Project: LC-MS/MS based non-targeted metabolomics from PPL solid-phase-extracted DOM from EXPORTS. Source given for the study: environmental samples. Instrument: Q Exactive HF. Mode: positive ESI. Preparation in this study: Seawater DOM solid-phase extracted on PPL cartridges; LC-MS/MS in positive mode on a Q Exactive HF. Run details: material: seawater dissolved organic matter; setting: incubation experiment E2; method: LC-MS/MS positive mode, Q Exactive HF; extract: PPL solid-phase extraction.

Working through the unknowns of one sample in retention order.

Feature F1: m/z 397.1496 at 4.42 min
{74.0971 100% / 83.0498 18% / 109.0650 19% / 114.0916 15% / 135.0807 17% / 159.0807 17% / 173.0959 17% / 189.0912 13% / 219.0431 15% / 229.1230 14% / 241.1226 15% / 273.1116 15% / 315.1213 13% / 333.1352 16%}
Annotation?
Ion formula probably C19H25O9+.
Fragment ions: m/z 83.0498 C5H7O+; m/z 109.0650 C7H9O+; m/z 135.0807 C9H11O+; m/z 159.0807 C11H11O+; m/z 173.0959 C12H13O+; m/z 189.0912 C12H13O2+; m/z 229.1230 C15H17O2+; m/z 241.1226 C16H17O2+; m/z 333.1352 C18H21O6+

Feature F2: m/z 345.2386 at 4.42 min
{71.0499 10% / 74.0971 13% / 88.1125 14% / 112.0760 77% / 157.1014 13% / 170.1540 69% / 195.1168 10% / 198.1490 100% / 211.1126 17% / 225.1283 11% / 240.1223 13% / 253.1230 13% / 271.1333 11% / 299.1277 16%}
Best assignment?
Likely formula C17H32N2O5 ([M+H]+, ion C17H33N2O5+). A better scan would help confirm this.
Fragment ions: m/z 71.0499 C4H7O+; m/z 74.0971 C4H12N+; m/z 88.1125 C5H14N+; m/z 112.0760 C6H10NO+; m/z 157.1014 C12H13+; m/z 170.1540 C10H20NO+; m/z 198.1490 C11H20NO2+

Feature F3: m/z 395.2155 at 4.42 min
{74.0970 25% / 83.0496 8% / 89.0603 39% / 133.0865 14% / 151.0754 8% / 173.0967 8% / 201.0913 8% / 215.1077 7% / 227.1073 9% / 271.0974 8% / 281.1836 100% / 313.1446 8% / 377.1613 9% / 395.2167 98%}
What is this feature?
Likely formula C18H32N2O6 ([M+Na]+, ion C18H32N2NaO6+). Another ion of the same compound would help confirm this.
Fragment ions: m/z 74.0970 C4H12N+; m/z 83.0496 C5H7O+; m/z 89.0603 C4H9O2+; m/z 133.0865 C6H13O3+; m/z 151.0754 C9H11O2+; m/z 173.0967 C12H13O+; m/z 201.0913 C13H13O2+; m/z 215.1077 C14H15O2+; m/z 227.1073 C15H15O2+; m/z 281.1836 C13H26N2NaO3+; m/z 395.2167 precursor

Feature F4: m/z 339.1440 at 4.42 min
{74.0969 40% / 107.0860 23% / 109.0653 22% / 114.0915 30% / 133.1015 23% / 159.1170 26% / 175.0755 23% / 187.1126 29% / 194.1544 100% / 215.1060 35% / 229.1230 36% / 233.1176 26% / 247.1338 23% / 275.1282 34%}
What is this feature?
Likely formula C17H22O7 ([M+H]+, ion C17H23O7+).
Fragment ions: m/z 107.0860 C8H11+; m/z 109.0653 C7H9O+; m/z 133.1015 C10H13+; m/z 159.1170 C12H15+; m/z 175.0755 C11H11O2+; m/z 187.1126 C13H15O+; m/z 229.1230 C15H17O2+; m/z 233.1176 C14H17O3+; m/z 247.1338 C15H19O3+; m/z 275.1282 C16H19O4+

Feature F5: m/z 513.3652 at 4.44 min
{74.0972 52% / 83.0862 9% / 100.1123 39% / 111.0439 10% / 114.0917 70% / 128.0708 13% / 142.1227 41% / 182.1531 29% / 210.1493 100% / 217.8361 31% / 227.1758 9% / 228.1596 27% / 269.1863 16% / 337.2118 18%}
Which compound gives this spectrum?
Ion formula probably C26H49N4O6+.
Fragment ions: m/z 74.0972 C4H12N+; m/z 83.0862 C6H11+; m/z 100.1123 C6H14N+; m/z 111.0439 C6H7O2+; m/z 114.0917 C6H12NO+; m/z 128.0708 C6H10NO2+; m/z 142.1227 C8H16NO+; m/z 210.1493 C12H20NO2+; m/z 227.1758 C12H23N2O2+; m/z 228.1596 C12H22NO3+; m/z 269.1863 C14H25N2O3+

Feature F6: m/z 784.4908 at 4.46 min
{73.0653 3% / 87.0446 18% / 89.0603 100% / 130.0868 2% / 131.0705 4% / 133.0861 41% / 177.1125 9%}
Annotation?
[M+NH4]+ of C34H70O18, probably HO-PEG17-OH, OCCOCCOCCOCCOCCOCCOCCOCCOCCOCCOCCOCCOCCOCCOCCOCCOCCO. Likely class: Organooxygen compounds.
Candidates for C34H70O18 [M+NH4]+, with the chance of each: HO-PEG17-OH, OCCOCCOCCOCCOCCOCCOCCOCCOCCOCCOCCOCCOCCOCCOCCOCCOCCO, p=0.87; something else, p=0.13
Fragment ions: m/z 87.0446 C4H7O2+; m/z 89.0603 C4H9O2+; m/z 133.0861 C6H13O3+; m/z 177.1125 C8H17O4+

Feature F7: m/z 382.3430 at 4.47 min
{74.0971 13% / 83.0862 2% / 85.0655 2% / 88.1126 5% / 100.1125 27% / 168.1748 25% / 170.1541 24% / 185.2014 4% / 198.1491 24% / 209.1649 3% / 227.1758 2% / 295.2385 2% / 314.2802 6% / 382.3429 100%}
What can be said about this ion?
Likely formula C22H43N3O2 ([M+H]+, ion C22H44N3O2+).
Fragment ions: m/z 74.0971 C4H12N+; m/z 83.0862 C6H11+; m/z 85.0655 C5H9O+; m/z 88.1126 C5H14N+; m/z 100.1125 C6H14N+; m/z 168.1748 C11H22N+; m/z 170.1541 C10H20NO+; m/z 185.2014 C11H25N2+; m/z 198.1491 C11H20NO2+; m/z 209.1649 C12H21N2O+; m/z 227.1758 C12H23N2O2+; m/z 295.2385 C17H31N2O2+; m/z 382.3429 precursor

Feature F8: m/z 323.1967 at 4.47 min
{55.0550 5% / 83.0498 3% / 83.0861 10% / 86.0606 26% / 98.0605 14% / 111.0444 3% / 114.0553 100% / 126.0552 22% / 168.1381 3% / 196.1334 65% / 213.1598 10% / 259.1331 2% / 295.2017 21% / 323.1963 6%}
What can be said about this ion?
Ion formula probably C17H27N2O4+.
Fragment ions: m/z 55.0550 C4H7+; m/z 83.0861 C6H11+; m/z 86.0606 C4H8NO+; m/z 98.0605 C5H8NO+; m/z 114.0553 C5H8NO2+; m/z 126.0552 C6H8NO2+; m/z 196.1334 C11H18NO2+; m/z 213.1598 C11H21N2O2+; m/z 295.2017 C16H27N2O3+; m/z 323.1963 precursor

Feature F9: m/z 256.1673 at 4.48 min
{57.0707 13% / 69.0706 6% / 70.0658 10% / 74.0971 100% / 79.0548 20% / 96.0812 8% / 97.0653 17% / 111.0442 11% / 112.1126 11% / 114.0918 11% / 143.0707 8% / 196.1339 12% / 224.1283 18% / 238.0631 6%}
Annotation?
Low-mass fragments fit 143.0707 C7H11O3+, 114.0918 C6H12NO+, 112.1126 C7H14N+, 111.0442 C6H7O2+, 97.0653 C6H9O+, 96.0812 C6H10N+, 79.0548 C6H7+, 74.0971 C4H12N+, 70.0658 C4H8N+. Ranked ion formulas (unconfirmed): C10H27NO4P+, score 0.32.

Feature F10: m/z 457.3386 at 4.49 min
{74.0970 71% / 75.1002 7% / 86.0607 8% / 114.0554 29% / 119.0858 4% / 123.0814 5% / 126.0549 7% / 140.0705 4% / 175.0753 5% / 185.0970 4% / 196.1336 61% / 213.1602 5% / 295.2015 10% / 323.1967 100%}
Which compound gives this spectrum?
Low-mass fragments fit 126.0549 C6H8NO2+, 114.0554 C5H8NO2+, 86.0607 C4H8NO+, 74.0970 C4H12N+.

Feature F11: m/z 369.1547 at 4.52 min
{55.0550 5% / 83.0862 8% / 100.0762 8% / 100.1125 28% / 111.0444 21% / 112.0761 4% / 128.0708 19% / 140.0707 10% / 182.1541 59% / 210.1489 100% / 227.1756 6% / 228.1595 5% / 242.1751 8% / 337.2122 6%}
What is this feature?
Ion formula probably C18H25O8+. Another ion of the same compound would help confirm this. Some main peaks are unassigned, so the spectrum may be mixed.

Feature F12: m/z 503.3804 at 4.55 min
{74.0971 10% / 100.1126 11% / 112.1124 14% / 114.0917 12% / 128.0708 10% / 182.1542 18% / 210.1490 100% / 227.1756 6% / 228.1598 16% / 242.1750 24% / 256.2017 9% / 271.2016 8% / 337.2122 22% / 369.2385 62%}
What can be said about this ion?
Low-mass fragments fit 128.0708 C6H10NO2+, 114.0917 C6H12NO+, 112.1124 C7H14N+, 100.1126 C6H14N+, 74.0971 C4H12N+.

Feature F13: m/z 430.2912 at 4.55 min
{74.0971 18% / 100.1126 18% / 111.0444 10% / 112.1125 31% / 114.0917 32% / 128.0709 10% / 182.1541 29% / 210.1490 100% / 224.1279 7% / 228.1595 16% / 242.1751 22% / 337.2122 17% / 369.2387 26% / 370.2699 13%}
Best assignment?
Ion formula probably C21H40N3O6+.
Fragment ions: m/z 74.0971 C4H12N+; m/z 100.1126 C6H14N+; m/z 111.0444 C6H7O2+; m/z 112.1125 C7H14N+; m/z 114.0917 C6H12NO+; m/z 128.0709 C6H10NO2+; m/z 182.1541 C11H20NO+; m/z 210.1490 C12H20NO2+; m/z 224.1279 C12H18NO3+; m/z 228.1595 C12H22NO3+; m/z 242.1751 C13H24NO3+; m/z 369.2387 C19H33N2O5+

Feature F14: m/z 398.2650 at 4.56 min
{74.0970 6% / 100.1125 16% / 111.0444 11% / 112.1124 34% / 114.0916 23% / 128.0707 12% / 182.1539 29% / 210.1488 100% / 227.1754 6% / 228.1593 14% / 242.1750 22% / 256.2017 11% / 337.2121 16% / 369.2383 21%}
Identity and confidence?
Ion formula probably C20H36N3O5+.
Fragment ions: m/z 74.0970 C4H12N+; m/z 100.1125 C6H14N+; m/z 111.0444 C6H7O2+; m/z 112.1124 C7H14N+; m/z 114.0916 C6H12NO+; m/z 128.0707 C6H10NO2+; m/z 182.1539 C11H20NO+; m/z 210.1488 C12H20NO2+; m/z 227.1754 C12H23N2O2+; m/z 228.1593 C12H22NO3+; m/z 242.1750 C13H24NO3+

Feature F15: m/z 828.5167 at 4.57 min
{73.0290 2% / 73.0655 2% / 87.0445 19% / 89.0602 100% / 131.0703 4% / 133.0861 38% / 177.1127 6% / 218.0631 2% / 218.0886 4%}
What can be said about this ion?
[M+NH4]+ of C36H74O19; best candidate, uncertain: OCCOCCOCCOCCOCCOCCOCCOCCOCCOCCOCCOCCOCCOCCOCCOCCOCCOCCO. Likely class: Organooxygen compounds.
Candidates for C36H74O19 [M+NH4]+, with the chance of each: OCCOCCOCCOCCOCCOCCOCCOCCOCCOCCOCCOCCOCCOCCOCCOCCOCCOCCO, p=0.69; something else, p=0.31
Fragment ions: m/z 87.0445 C4H7O2+; m/z 89.0602 C4H9O2+; m/z 131.0703 C6H11O3+; m/z 133.0861 C6H13O3+; m/z 177.1127 C8H17O4+

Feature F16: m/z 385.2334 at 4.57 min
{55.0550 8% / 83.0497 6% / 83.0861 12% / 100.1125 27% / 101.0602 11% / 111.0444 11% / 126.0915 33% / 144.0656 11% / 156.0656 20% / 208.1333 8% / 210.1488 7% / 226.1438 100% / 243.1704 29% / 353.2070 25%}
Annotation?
Likely formula C19H32N2O6 ([M+H]+, ion C19H33N2O6+).
Fragment ions: m/z 55.0550 C4H7+; m/z 83.0497 C5H7O+; m/z 83.0861 C6H11+; m/z 100.1125 C6H14N+; m/z 101.0602 C5H9O2+; m/z 111.0444 C6H7O2+; m/z 126.0915 C7H12NO+; m/z 144.0656 C6H10NO3+; m/z 156.0656 C7H10NO3+; m/z 208.1333 C12H18NO2+; m/z 210.1488 C12H20NO2+; m/z 226.1438 C12H20NO3+; m/z 243.1704 C12H23N2O3+

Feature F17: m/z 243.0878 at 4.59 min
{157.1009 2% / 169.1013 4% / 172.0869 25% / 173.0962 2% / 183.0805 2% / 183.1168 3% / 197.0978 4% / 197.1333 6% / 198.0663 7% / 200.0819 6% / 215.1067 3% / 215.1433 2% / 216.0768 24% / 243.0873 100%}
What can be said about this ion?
[M+H]+ of C12H10N4O2; best candidate, uncertain: lumichrome, Cc1cc2nc3[nH]c(=O)[nH]c(=O)c3nc2cc1C. Likely class: Pteridines and derivatives.
Candidates for C12H10N4O2 [M+H]+, with the chance of each: lumichrome, Cc1cc2nc3[nH]c(=O)[nH]c(=O)c3nc2cc1C, p=0.66; 8,9-dimethyl-1H-pyrimido[5,4-c]cinnoline-2,4-dione, Cc1cc2nnc3c(=O)[nH]c(=O)[nH]c3c2cc1C, p=0.07; something else, p=0.27
Fragment ions: m/z 172.0869 C10H10N3+; m/z 198.0663 C11H8N3O+; m/z 200.0819 C11H10N3O+; m/z 216.0768 C11H10N3O2+; m/z 243.0873 precursor

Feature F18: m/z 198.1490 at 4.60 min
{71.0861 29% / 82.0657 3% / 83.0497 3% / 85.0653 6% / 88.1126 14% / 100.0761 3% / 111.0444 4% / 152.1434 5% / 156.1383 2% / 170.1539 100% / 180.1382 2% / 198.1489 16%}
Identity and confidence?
Tentatively 6-oxo-6-(pentylamino)hexanoic acid, CCCCCNC(=O)CCCCC(=O)O or a related isomer (C11H21NO3, [M+H-H2O]+).
Candidates for C11H21NO3 [M+H-H2O]+, with the chance of each: 6-oxo-6-(pentylamino)hexanoic acid, CCCCCNC(=O)CCCCC(=O)O, p=0.36; 6-(2-methylbutylamino)-6-oxohexanoic acid, CCC(C)CNC(=O)CCCCC(=O)O, p=0.16; 6-(3-methylbutylamino)-6-oxohexanoic acid, CC(C)CCNC(=O)CCCCC(=O)O, p=0.05; something else, p=0.43
Fragment ions: m/z 71.0861 C5H11+; m/z 85.0653 C5H9O+; m/z 88.1126 C5H14N+; m/z 152.1434 C10H18N+; m/z 170.1539 C10H20NO+; m/z 198.1489 precursor

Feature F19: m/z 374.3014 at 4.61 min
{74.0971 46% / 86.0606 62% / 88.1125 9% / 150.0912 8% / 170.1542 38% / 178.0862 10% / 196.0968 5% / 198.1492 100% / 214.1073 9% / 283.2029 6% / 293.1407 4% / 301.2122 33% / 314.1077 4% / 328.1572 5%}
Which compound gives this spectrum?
Low-mass fragments fit 170.1542 C10H20NO+, 88.1125 C5H14N+, 86.0606 C4H8NO+, 74.0971 C4H12N+. Ranked ion formulas (unconfirmed): C19H40N3O4+, score 0.16.

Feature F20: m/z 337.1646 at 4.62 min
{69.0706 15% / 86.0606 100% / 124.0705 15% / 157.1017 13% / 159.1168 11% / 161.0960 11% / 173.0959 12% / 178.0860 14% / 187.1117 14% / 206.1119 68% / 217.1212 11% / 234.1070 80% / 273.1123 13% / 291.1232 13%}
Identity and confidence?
Likely formula C18H24O6 ([M+H]+, ion C18H25O6+). Some main peaks are unassigned, so the spectrum may be mixed.

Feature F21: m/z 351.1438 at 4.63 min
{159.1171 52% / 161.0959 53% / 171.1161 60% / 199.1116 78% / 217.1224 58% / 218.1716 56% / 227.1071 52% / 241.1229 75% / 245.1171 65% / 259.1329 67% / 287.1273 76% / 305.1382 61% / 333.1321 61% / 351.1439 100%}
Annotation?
Likely formula C18H22O7 ([M+H]+, ion C18H23O7+).
Fragment ions: m/z 159.1171 C12H15+; m/z 161.0959 C11H13O+; m/z 199.1116 C14H15O+; m/z 217.1224 C14H17O2+; m/z 227.1071 C15H15O2+; m/z 241.1229 C16H17O2+; m/z 245.1171 C15H17O3+; m/z 259.1329 C16H19O3+; m/z 351.1439 precursor

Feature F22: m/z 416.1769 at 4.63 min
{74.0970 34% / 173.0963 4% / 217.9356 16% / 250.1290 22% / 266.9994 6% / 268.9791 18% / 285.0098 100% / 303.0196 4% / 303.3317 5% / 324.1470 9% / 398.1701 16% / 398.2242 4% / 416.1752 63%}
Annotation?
Likely siloxane background ion.

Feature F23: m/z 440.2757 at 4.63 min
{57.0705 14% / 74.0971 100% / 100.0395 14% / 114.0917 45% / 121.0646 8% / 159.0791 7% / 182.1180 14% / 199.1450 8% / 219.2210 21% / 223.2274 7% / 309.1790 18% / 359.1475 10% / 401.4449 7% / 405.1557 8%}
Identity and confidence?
Ion formula probably C22H38N3O6+. Another ion of the same compound would help confirm this.
Fragment ions: m/z 57.0705 C4H9+; m/z 74.0971 C4H12N+; m/z 100.0395 C4H6NO2+; m/z 114.0917 C6H12NO+; m/z 121.0646 C8H9O+; m/z 182.1180 C10H16NO2+; m/z 199.1450 C10H19N2O2+

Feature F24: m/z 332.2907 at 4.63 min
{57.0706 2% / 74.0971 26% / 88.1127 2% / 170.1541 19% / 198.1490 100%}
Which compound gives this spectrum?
Low-mass fragments fit 170.1541 C10H20NO+, 74.0971 C4H12N+.

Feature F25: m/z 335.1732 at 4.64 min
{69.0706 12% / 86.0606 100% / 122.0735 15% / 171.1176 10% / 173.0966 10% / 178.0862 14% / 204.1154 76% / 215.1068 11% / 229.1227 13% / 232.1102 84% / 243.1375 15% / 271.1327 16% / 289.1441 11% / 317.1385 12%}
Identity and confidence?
Probably not a sample metabolite as such: calcium adduct ion, CaC12H29N3O5+.

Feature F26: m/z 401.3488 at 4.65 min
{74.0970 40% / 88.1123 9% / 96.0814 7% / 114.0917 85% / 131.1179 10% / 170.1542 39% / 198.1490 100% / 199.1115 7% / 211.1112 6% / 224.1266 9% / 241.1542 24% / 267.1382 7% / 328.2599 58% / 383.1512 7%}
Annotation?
Low-mass fragments fit 170.1542 C10H20NO+, 131.1179 C6H15N2O+, 114.0917 C6H12NO+, 96.0814 C6H10N+, 88.1123 C5H14N+, 74.0970 C4H12N+. Ranked ion formulas (unconfirmed): C21H45N4O3+, score 0.16.

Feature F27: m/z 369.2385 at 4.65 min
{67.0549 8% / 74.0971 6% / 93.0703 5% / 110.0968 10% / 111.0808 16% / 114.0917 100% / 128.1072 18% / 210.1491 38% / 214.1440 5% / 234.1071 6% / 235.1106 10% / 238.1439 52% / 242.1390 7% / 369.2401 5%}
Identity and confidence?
Likely formula C19H32N2O5 ([M+H]+, ion C19H33N2O5+).
Fragment ions: m/z 67.0549 C5H7+; m/z 74.0971 C4H12N+; m/z 93.0703 C7H9+; m/z 110.0968 C7H12N+; m/z 111.0808 C7H11O+; m/z 114.0917 C6H12NO+; m/z 128.1072 C7H14NO+; m/z 210.1491 C12H20NO2+; m/z 214.1440 C11H20NO3+; m/z 238.1439 C13H20NO3+; m/z 242.1390 C12H20NO4+; m/z 369.2401 precursor

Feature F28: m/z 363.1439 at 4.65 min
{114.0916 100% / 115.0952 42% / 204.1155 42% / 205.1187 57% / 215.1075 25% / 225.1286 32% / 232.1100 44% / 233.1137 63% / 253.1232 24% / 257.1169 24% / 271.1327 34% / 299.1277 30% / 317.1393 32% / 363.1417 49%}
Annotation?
Likely formula C19H22O7 ([M+H]+, ion C19H23O7+).
Candidates for C19H22O7 [M+H]+, with the chance of each: Nagilactone C, CC(C)c1oc(=O)cc2c1C(O)C1OC(=O)C3(C)C(O)C4OC4C2(C)C13, p=0.10; something else, p=0.90
Fragment ions: m/z 204.1155 C13H16O2+•; m/z 215.1075 C14H15O2+; m/z 225.1286 C16H17O+; m/z 232.1100 C14H16O3+•; m/z 253.1232 C17H17O2+; m/z 317.1393 C18H21O5+; m/z 363.1417 precursor

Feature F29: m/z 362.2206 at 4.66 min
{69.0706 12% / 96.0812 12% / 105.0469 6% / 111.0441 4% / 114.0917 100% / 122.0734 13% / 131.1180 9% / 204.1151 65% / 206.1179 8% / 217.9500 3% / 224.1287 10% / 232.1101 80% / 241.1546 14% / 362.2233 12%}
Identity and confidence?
Low-mass fragments fit 131.1180 C6H15N2O+, 114.0917 C6H12NO+, 96.0812 C6H10N+, 69.0706 C5H9+.
